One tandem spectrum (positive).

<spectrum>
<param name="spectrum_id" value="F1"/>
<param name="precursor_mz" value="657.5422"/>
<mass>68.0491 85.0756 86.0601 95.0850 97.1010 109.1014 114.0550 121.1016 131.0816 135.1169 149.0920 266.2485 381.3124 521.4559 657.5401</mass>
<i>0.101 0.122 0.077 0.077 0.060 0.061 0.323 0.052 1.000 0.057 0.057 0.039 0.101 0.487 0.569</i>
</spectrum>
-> Formula candidates: C37H73N2O7+ (95% of fragment height). Under C37H73N2O7+: peaks explained: 521.4559 C33H61O4+, 381.3124 C22H41N2O3+, 149.0920 C5H13N2O3+, 135.1169 C10H15+, 131.0816 C5H11N2O2+, 121.1016 C9H13+, 114.0550 C5H8NO2+, 109.1014 C8H13+, 97.1010 C7H13+, 95.0850 C7H11+, 86.0601 C4H8NO+, 85.0756 C4H9N2+, 68.0491 C4H6N+. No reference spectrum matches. tR 973 s.

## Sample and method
Organism: Halomonas
MS platform: impact II
Preparation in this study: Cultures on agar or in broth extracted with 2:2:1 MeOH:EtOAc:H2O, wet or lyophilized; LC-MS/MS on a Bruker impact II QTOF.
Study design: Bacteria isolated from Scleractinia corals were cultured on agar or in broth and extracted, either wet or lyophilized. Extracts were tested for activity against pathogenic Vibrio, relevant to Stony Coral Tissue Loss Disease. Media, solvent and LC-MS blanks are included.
Strain: Cn-5-12
Medium: agar
Extract: Wet
Dataset: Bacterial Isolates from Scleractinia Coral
